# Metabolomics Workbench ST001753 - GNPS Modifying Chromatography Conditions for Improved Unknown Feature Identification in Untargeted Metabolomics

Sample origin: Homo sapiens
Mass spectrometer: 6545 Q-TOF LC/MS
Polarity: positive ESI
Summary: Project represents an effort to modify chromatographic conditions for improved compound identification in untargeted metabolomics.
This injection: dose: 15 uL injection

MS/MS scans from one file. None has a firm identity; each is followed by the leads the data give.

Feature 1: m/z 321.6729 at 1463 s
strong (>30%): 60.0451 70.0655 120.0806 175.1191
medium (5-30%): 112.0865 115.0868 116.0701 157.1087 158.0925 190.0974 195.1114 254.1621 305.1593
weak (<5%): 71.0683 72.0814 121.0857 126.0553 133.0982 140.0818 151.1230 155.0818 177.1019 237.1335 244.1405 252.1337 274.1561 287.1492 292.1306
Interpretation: Fragments with one fitting formula: 120.0806 C8H10N+, 116.0701 C5H10NO2+, 115.0868 C5H11N2O+, 112.0865 C5H10N3+, 70.0655 C4H8N+.

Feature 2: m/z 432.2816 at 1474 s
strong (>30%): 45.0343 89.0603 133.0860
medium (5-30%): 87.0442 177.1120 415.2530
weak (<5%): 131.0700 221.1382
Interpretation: Likely Nonaethylene glycol, OCCOCCOCCOCCOCCOCCOCCOCCOCCO (C18H38O10, [M+NH4]+). Likely class: Organooxygen compounds. (p = 0.86).
Assigned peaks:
- 45.0343 C2H5O+
- 87.0442 C4H7O2+
- 89.0603 C4H9O2+ from *CCOCCO
- 133.0860 C6H13O3+ from *CCOCCOCCO
- 177.1120 C8H17O4+ from *CCOCCOCCOCCO
- 415.2530 C18H39O10+ (loss of NH3)
Candidates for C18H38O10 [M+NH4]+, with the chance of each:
- Nonaethylene glycol, OCCOCCOCCOCCOCCOCCOCCOCCOCCO, p=0.86
- something else, p=0.14

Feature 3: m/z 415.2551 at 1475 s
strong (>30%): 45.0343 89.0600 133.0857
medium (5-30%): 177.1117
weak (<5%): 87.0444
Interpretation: Likely Nonaethylene glycol, OCCOCCOCCOCCOCCOCCOCCOCCOCCO (C18H38O10, [M+H]+). Likely class: Organooxygen compounds. (p = 0.72).
Assigned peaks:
- 45.0343 C2H5O+
- 87.0444 C4H7O2+
- 89.0600 C4H9O2+ from *CCOCCO
- 133.0857 C6H13O3+ from *CCOCCOCCO
- 177.1117 C8H17O4+ from *CCOCCOCCOCCO
Candidates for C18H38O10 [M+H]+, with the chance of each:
- Nonaethylene glycol, OCCOCCOCCOCCOCCOCCOCCOCCOCCO, p=0.72
- something else, p=0.28

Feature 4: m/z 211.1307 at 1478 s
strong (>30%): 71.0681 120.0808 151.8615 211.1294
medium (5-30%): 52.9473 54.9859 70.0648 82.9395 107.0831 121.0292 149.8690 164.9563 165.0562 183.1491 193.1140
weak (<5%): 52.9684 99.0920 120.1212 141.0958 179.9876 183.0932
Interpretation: No confident match or formula.

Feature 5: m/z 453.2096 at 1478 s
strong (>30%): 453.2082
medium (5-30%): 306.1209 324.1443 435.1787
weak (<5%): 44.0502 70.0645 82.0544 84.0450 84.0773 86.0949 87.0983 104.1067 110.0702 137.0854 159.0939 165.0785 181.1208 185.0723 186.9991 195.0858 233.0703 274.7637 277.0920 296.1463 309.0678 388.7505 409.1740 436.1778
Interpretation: Ion formula probably C18H38KO10+. Another ion of the same compound would help confirm this.

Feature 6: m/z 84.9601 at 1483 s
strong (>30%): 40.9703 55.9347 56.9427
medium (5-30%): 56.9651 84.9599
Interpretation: Reads as inorganic or metal-containing ion. (p = 0.80)

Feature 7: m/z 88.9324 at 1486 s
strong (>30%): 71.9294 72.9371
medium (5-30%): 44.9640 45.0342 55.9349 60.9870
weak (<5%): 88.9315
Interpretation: Reads as inorganic or metal-containing ion. (p = 0.80)

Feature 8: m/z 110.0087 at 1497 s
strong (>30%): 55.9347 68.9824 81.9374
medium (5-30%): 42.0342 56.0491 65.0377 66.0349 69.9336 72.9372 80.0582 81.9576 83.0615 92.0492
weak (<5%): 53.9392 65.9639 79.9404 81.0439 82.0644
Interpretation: Reads as inorganic or metal-containing ion. (p = 0.80)
